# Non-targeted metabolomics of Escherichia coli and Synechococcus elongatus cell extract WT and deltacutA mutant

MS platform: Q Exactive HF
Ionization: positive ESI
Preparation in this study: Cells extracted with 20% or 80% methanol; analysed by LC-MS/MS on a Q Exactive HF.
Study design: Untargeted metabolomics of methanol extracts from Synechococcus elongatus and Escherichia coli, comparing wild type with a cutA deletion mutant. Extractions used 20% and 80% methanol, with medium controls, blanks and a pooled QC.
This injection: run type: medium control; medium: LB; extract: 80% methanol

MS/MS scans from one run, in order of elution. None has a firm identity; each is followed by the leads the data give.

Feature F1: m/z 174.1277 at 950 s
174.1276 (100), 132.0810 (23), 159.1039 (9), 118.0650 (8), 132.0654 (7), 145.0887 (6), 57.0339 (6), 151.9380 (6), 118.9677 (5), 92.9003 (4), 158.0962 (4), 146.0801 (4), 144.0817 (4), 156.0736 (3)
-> [M+H]+ of C12H15N, probably 2,2,4-Trimethyl-1,2-dihydroquinoline, CC1=CC(C)(C)Nc2ccccc21. Confidence 0.80.
Fragment ions: 118.0650 C8H8N+ (loss of C4H8); 132.0810 C9H10N+ (loss of C3H6); 144.0817 C10H10N+ (loss of C2H6); 145.0887 C10H11N+•; 158.0962 C11H12N+ (loss of CH4); 159.1039 C11H13N+•; 174.1276 C12H16N+ (precursor)
Chance of each structure for C12H15N [M+H]+: 2,2,4-Trimethyl-1,2-dihydroquinoline, CC1=CC(C)(C)Nc2ccccc21, p=80%; none of these, p=20%

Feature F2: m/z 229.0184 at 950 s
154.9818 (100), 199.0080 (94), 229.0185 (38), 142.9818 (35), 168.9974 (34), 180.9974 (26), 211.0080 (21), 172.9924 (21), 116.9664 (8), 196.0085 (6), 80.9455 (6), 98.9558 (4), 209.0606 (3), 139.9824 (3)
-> Precursor loses H2O to 211.0080, CH2O to 199.0080, C2H4O2 to 168.9974.

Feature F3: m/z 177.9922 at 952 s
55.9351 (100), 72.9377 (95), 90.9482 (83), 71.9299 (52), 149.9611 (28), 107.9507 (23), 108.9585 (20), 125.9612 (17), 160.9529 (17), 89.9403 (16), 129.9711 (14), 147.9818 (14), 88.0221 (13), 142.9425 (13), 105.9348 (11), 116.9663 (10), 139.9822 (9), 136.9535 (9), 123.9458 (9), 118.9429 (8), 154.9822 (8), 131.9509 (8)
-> Likely inorganic or metal-containing ion. Confidence 0.80.

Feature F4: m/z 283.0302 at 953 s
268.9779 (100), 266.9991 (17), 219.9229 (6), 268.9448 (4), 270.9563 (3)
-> Likely inorganic or metal-containing ion. Confidence 0.80.

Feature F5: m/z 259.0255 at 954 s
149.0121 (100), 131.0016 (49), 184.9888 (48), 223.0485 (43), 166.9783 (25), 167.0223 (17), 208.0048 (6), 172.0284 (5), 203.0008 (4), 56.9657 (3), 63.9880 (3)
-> Likely metal adduct ion. Confidence 0.63.

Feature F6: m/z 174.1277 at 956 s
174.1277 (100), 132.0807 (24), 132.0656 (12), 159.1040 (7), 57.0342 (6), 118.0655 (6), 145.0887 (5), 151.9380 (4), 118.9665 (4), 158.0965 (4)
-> [M+H]+ of C12H15N, probably 2,2,4-Trimethyl-1,2-dihydroquinoline, CC1=CC(C)(C)Nc2ccccc21. Confidence 0.80.
Fragment ions: 118.0655 C8H8N+ (loss of C4H8); 132.0807 C9H10N+ (loss of C3H6); 145.0887 C10H11N+•; 158.0965 C11H12N+ (loss of CH4); 159.1040 C11H13N+•; 174.1277 C12H16N+ (precursor)
Chance of each structure for C12H15N [M+H]+: 2,2,4-Trimethyl-1,2-dihydroquinoline, CC1=CC(C)(C)Nc2ccccc21, p=80%; none of these, p=20%

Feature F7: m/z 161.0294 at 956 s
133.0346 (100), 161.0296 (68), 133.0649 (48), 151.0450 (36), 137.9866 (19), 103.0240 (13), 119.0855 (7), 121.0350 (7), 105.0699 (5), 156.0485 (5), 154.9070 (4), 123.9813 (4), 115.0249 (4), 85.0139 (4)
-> Precursor loses CO to 133.0346.

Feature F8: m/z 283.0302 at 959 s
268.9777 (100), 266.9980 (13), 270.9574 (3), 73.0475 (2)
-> Likely inorganic or metal-containing ion. Confidence 0.80.

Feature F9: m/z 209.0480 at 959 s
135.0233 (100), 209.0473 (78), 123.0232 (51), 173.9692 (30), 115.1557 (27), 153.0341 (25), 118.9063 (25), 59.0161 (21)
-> Likely calcium adduct ion: CaC9H13O3+. A better scan would help confirm this. Confidence 0.70.

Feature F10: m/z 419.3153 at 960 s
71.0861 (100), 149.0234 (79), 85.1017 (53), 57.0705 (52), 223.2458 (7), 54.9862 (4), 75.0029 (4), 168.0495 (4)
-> Formula candidates: C26H43O4+ (score 0.82, explains 62%). Top candidate: [M+H]+ of C26H42O4. If C26H43O4+: fragments: 149.0234 C8H5O3+, 85.1017 C6H13+, 71.0861 C5H11+, 57.0705 C4H9+. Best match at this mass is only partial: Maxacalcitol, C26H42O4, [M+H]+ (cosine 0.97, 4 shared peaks).

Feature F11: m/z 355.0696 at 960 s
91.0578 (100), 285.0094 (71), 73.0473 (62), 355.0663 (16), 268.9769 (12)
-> Likely siloxane background ion. Confidence 0.95.

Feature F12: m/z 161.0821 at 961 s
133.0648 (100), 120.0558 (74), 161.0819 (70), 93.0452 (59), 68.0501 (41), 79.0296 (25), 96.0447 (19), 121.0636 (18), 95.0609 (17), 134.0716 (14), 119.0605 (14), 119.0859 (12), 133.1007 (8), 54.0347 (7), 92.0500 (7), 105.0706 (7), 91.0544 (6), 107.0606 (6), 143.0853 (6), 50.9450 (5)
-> The ion is C8H9N4+. Confidence 1.00.
Fragment ions: 54.0347 C3H4N+ (loss of C5H5N3); 68.0501 C4H6N+ (loss of C4H3N3); 79.0296 C4H3N2+ (loss of C4H6N2); 92.0500 C6H6N+ (loss of C2H3N3); 93.0452 C5H5N2+ (loss of C3H4N2); 95.0609 C5H7N2+ (loss of C3H2N2); 107.0606 C6H7N2+ (loss of C2H2N2); 119.0605 C7H7N2+ (loss of CH2N2); 120.0558 C6H6N3+ (loss of C2H3N); 121.0636 C6H7N3+•; 134.0716 C7H8N3+ (loss of HCN); 161.0819 C8H9N4+ (precursor)

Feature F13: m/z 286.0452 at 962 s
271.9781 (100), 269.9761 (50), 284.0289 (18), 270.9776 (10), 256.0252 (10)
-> Likely inorganic or metal-containing ion. Confidence 0.80.

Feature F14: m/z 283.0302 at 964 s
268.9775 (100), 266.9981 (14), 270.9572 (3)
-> Likely inorganic or metal-containing ion. Confidence 0.80.

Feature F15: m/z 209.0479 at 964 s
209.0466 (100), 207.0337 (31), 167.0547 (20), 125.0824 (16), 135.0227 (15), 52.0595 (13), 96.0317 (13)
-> Likely siloxane background ion. A better scan would help confirm this. Confidence 0.93.

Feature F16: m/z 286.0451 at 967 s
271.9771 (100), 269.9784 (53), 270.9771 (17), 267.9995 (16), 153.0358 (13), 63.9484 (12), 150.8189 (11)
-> Likely inorganic or metal-containing ion. A better scan would help confirm this. Confidence 0.78.

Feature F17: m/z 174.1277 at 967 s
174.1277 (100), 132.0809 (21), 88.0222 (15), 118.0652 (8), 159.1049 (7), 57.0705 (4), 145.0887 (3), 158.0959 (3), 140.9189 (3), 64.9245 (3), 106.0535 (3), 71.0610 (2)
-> [M+H]+ of C12H15N, probably 2,2,4-Trimethyl-1,2-dihydroquinoline, CC1=CC(C)(C)Nc2ccccc21. Confidence 0.81.
Fragment ions: 57.0705 C4H9+ (loss of C8H7N); 118.0652 C8H8N+ (loss of C4H8); 132.0809 C9H10N+ (loss of C3H6); 145.0887 C10H11N+•; 158.0959 C11H12N+ (loss of CH4); 159.1049 C11H13N+•; 174.1277 C12H16N+ (precursor)
Chance of each structure for C12H15N [M+H]+: 2,2,4-Trimethyl-1,2-dihydroquinoline, CC1=CC(C)(C)Nc2ccccc21, p=81%; none of these, p=19%

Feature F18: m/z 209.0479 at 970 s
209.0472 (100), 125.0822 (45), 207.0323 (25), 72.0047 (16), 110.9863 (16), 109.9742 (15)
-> Likely siloxane background ion. A better scan would help confirm this. Confidence 0.93.

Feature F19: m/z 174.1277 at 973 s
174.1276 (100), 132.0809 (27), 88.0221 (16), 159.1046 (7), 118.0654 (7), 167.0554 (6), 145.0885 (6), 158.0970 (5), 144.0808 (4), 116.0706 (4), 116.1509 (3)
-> [M+H]+ of C12H15N, probably 2,2,4-Trimethyl-1,2-dihydroquinoline, CC1=CC(C)(C)Nc2ccccc21. Confidence 0.83.
Fragment ions: 118.0654 C8H8N+ (loss of C4H8); 132.0809 C9H10N+ (loss of C3H6); 144.0808 C10H10N+ (loss of C2H6); 145.0885 C10H11N+•; 158.0970 C11H12N+ (loss of CH4); 159.1046 C11H13N+•; 174.1276 C12H16N+ (precursor)
Chance of each structure for C12H15N [M+H]+: 2,2,4-Trimethyl-1,2-dihydroquinoline, CC1=CC(C)(C)Nc2ccccc21, p=83%; none of these, p=17%

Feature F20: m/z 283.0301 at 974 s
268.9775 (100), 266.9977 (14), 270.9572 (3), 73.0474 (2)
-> Likely inorganic or metal-containing ion. Confidence 0.80.

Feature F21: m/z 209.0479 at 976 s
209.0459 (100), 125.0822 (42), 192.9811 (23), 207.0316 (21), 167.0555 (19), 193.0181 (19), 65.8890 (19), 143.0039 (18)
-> Likely siloxane background ion. A better scan would help confirm this. Confidence 0.93.

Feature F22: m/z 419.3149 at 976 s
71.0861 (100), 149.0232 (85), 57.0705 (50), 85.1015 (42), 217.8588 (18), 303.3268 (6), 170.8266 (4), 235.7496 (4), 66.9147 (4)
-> Formula candidates: C26H43O4+ (score 0.88, explains 72%). Top candidate: [M+H]+ of C26H42O4. If C26H43O4+: main product ions: 149.0232 C8H5O3+, 85.1015 C6H13+, 71.0861 C5H11+, 57.0705 C4H9+.
